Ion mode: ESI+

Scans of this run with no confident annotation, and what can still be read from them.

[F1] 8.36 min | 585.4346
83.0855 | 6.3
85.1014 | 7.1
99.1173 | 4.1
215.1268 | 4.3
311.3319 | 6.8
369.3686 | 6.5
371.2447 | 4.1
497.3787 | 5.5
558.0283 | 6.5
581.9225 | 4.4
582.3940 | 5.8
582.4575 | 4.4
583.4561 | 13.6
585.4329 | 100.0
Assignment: Fragments with one fitting formula: 85.1014 C6H13+, 83.0855 C6H11+. Formula: undetermined. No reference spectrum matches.

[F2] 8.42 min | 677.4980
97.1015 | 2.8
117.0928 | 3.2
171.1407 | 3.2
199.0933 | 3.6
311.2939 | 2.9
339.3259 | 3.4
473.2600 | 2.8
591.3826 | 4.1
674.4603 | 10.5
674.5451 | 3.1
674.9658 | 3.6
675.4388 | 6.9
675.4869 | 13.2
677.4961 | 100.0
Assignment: Fragments with one fitting formula: 97.1015 C7H13+. Formula: undetermined. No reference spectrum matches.

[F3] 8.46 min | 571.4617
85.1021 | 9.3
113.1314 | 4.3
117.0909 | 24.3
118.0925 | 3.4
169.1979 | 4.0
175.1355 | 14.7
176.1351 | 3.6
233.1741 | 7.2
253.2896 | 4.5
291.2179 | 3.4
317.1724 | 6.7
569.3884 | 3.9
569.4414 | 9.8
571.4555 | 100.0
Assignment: Fragments with one fitting formula: 117.0909 C6H13O2+. Formula: undetermined. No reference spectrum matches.

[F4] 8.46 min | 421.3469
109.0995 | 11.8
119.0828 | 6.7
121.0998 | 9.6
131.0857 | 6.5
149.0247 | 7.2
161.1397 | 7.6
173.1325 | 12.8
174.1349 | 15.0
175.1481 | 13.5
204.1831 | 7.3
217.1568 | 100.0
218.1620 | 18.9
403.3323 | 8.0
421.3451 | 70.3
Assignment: Tentative composition C30H45O+. A better scan would help confirm this.

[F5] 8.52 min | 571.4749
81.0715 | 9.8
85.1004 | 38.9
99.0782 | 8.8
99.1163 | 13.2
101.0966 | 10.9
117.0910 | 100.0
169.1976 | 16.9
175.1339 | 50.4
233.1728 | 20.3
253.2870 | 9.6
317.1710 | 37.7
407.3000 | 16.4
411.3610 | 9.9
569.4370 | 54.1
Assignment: Fragments with one fitting formula: 117.0910 C6H13O2+, 99.1163 C7H15+. Formula: undetermined. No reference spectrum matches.

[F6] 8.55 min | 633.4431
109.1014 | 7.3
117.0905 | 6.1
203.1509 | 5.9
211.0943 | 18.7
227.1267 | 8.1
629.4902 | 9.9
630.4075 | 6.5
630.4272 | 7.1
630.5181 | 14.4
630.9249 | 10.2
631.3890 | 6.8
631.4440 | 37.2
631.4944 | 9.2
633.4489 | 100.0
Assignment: Fragments with one fitting formula: 117.0905 C6H13O2+, 109.1014 C8H13+. Formula: undetermined. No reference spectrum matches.

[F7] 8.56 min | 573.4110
85.1004 | 31.6 = C6H13+
99.1156 | 21.4
117.0905 | 69.1 = C6H13O2+
127.1459 | 23.3
141.1644 | 22.6 = C10H21+
175.1324 | 52.7 = C9H19O3+
233.1715 | 22.6
253.2930 | 19.7
317.1725 | 95.2 = C17H26NaO4+
318.1751 | 40.1
319.1872 | 25.9 = C17H28NaO4+
571.3875 | 18.5
571.4324 | 46.6
573.4103 | 100.0 = precursor
Assignment: Tentative composition C33H58NaO6+. A better scan would help confirm this.

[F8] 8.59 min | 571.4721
85.1006 | 23.2 = C6H13+
97.1017 | 21.9 = C7H13+
99.1179 | 15.1
113.1331 | 35.3 = C8H17+
117.0913 | 100.0 = C6H13O2+
127.1467 | 12.8
175.1333 | 64.9 = C9H19O3+
233.1740 | 19.1 = C12H25O4+
253.2895 | 13.7 = C18H37+
291.2212 | 14.8
317.1700 | 23.7
319.1890 | 18.0
369.3648 | 19.1
569.4389 | 68.1
Assignment: Tentative composition C37H63O4+.

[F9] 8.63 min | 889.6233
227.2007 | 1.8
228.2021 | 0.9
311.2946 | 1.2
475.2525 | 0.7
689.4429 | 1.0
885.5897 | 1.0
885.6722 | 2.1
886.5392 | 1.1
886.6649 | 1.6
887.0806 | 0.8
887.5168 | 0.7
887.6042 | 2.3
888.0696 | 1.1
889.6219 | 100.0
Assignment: Tentative composition C46H90NaO14+. A better scan would help confirm this.

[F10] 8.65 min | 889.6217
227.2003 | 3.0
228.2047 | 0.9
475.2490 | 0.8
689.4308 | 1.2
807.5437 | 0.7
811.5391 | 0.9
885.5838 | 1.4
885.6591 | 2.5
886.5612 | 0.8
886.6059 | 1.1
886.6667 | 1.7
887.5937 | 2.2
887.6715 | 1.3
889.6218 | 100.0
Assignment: Tentative composition C46H90NaO14+. A better scan would help confirm this.

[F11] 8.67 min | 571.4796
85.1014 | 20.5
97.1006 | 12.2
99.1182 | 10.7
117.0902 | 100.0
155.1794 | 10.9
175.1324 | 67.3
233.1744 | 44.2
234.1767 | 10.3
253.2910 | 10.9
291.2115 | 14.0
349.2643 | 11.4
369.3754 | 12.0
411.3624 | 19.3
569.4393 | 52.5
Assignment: Fragments with one fitting formula: 155.1794 C11H23+, 97.1006 C7H13+, 85.1014 C6H13+. Formula: undetermined. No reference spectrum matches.

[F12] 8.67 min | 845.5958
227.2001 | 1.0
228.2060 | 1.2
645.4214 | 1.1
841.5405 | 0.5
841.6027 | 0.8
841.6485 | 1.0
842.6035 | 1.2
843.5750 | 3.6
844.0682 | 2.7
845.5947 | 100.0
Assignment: Tentative composition C44H86NaO13+. A better scan would help confirm this.

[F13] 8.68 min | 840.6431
95.0852 | 7.2 = C7H11+
133.0870 | 6.3
227.2008 | 100.0 = C14H27O2+
228.2031 | 9.9
325.2745 | 5.3
431.2229 | 11.6
758.5047 | 5.7
834.0916 | 5.3
836.6030 | 5.2
837.5416 | 10.3
837.5829 | 13.7
837.6390 | 9.6
838.5869 | 11.5
840.6442 | 39.7 = precursor
Assignment: Likely CCCCCCCCCCCC(=O)OCCOCCOCCOCCOCCOCCOCCOCCOCCOCCOC(=O)CCCCCCCCCCC or a close isomer (C44H86O13, [M+NH4]+). A better scan would help confirm this.
Possible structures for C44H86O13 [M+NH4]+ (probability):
  CCCCCCCCCCCC(=O)OCCOCCOCCOCCOCCOCCOCCOCCOCCOCCOC(=O)CCCCCCCCCCC 0.70
  other 0.30

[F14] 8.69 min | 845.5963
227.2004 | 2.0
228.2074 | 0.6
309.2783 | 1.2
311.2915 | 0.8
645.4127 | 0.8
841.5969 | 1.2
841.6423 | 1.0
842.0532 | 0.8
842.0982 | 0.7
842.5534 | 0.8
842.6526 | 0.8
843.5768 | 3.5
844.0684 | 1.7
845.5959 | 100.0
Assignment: Tentative composition C44H86NaO13+.

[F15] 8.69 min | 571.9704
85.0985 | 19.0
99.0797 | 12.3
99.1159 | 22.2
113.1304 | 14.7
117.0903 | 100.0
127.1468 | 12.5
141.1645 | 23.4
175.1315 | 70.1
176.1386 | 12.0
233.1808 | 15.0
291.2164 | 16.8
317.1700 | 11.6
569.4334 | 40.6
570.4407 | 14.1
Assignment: Formula: undetermined. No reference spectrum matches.

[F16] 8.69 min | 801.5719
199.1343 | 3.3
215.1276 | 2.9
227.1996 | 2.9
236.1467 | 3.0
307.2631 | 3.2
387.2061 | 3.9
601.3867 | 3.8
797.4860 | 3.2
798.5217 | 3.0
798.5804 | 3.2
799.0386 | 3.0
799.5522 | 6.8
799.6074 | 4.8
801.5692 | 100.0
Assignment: Tentative composition C42H82NaO12+. A better scan would help confirm this.

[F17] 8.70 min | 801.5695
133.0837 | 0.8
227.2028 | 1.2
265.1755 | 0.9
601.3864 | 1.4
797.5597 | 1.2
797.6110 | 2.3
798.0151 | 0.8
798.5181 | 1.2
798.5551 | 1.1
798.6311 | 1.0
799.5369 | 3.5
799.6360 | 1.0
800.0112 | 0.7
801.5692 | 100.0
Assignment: Tentative composition C42H82NaO12+. A better scan would help confirm this.

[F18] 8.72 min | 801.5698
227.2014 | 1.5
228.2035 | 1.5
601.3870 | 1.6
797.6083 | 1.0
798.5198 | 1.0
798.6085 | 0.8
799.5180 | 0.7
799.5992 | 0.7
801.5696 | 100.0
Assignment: Tentative composition C42H82NaO12+. A better scan would help confirm this.

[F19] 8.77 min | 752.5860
227.2000 | 100.0 = C14H27O2+
228.2074 | 25.4
229.2049 | 5.2
283.2597 | 4.9
307.2630 | 5.9 = C20H35O2+
309.2839 | 9.0
316.2151 | 3.9
557.3760 | 6.8
749.5115 | 10.9
749.5529 | 7.1
750.5073 | 7.1
750.5572 | 8.6
751.0140 | 4.0
752.5901 | 30.2 = precursor
Assignment: Likely CCCCCCCCCCCC(=O)OCCOCCOCCOCCOCCOCCOCCOCCOC(=O)CCCCCCCCCCC or a close isomer (C40H78O11, [M+NH4]+). A better scan would help confirm this.
Possible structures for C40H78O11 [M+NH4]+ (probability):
  CCCCCCCCCCCC(=O)OCCOCCOCCOCCOCCOCCOCCOCCOC(=O)CCCCCCCCCCC 0.72
  other 0.28

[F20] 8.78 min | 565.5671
117.0911 | 7.9 = C6H13O2+
281.2932 | 22.2
282.2789 | 86.8 = C18H36NO+
283.2796 | 19.3
299.3041 | 15.9
309.3328 | 7.7
310.3108 | 100.0 = C20H40NO+
311.3131 | 19.1
327.3361 | 29.4 = C20H43N2O+
328.3374 | 9.4
562.4135 | 8.5
563.3745 | 7.6
563.4205 | 15.0
565.5656 | 80.4 = precursor
Assignment: Likely N-[2-(hexadecanoylamino)ethyl]octadecanamide, CCCCCCCCCCCCCCCCCC(=O)NCCNC(=O)CCCCCCCCCCCCCCC or a close isomer (C36H72N2O2, [M+H]+). Class: Fatty Acyls. A better scan would help confirm this.
Possible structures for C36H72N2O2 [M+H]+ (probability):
  N-[2-(hexadecanoylamino)ethyl]octadecanamide, CCCCCCCCCCCCCCCCCC(=O)NCCNC(=O)CCCCCCCCCCCCCCC 0.74
  other 0.26

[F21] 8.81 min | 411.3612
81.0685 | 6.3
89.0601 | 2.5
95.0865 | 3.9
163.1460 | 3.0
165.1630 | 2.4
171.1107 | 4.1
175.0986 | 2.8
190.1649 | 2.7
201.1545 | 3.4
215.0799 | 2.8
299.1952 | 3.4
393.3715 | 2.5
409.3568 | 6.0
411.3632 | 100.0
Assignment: Tentative composition C29H47O+. A better scan would help confirm this.

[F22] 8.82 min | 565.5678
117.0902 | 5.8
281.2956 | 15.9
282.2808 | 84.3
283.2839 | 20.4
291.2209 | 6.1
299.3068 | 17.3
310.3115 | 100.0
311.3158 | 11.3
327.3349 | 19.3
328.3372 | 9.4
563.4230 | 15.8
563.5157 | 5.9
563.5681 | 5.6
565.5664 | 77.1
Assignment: Ion formula C36H73N2O2+; adduct and structure open. A better scan would help confirm this.

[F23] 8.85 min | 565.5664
137.1069 | 5.7 = C8H13N2+
281.2975 | 22.4
282.2796 | 83.2 = C18H36NO+
283.2837 | 11.0
284.2939 | 4.1 = C18H38NO+
299.3051 | 15.7 = C18H39N2O+
300.3153 | 4.5
309.3309 | 21.4
310.3105 | 90.4 = C20H40NO+
311.3148 | 19.4
327.3425 | 12.6
562.5551 | 5.0
563.4293 | 6.8
565.5665 | 100.0 = precursor
Assignment: Likely N-[2-(hexadecanoylamino)ethyl]octadecanamide, CCCCCCCCCCCCCCCCCC(=O)NCCNC(=O)CCCCCCCCCCCCCCC or a close isomer (C36H72N2O2, [M+H]+). Class: Fatty Acyls. A better scan would help confirm this.
Possible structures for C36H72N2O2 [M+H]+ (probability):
  N-[2-(hexadecanoylamino)ethyl]octadecanamide, CCCCCCCCCCCCCCCCCC(=O)NCCNC(=O)CCCCCCCCCCCCCCC 0.74
  other 0.26

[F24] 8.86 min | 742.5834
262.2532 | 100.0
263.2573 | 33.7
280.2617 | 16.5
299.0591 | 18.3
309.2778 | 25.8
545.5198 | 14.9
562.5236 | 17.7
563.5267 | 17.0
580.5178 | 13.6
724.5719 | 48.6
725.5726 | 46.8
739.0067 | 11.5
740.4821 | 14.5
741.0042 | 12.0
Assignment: Likely formula C42H79NO9 ([M+H]+, ion C42H80NO9+).

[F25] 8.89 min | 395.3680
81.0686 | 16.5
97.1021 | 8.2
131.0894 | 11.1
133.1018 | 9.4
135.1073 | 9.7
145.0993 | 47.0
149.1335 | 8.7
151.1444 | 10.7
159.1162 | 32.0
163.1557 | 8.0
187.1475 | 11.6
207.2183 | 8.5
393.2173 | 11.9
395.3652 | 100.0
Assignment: Ion formula C29H47+; adduct and structure open. A better scan would help confirm this.

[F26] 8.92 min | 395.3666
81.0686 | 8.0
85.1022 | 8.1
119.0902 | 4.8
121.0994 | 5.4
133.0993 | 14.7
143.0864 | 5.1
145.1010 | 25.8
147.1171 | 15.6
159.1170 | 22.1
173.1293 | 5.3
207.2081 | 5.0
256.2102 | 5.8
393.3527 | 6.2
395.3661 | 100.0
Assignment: Ion formula C29H47+; adduct and structure open. A better scan would help confirm this.

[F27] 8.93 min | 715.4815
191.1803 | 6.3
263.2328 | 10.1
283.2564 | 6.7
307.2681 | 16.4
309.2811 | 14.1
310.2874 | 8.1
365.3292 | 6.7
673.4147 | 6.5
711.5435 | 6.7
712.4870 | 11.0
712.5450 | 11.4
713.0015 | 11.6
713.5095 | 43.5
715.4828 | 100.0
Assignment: Formula: undetermined. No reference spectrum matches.

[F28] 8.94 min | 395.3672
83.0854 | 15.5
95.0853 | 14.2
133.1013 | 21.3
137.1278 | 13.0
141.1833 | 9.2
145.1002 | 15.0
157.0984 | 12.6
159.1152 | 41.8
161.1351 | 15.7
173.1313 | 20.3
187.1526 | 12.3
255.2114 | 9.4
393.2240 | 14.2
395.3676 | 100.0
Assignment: Tentative composition C29H47+.

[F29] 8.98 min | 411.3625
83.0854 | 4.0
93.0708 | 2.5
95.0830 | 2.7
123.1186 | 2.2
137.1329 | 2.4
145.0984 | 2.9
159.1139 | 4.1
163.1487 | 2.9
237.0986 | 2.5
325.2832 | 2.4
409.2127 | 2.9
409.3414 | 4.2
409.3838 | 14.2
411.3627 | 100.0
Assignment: Ion formula C29H47O+; adduct and structure open. A better scan would help confirm this.
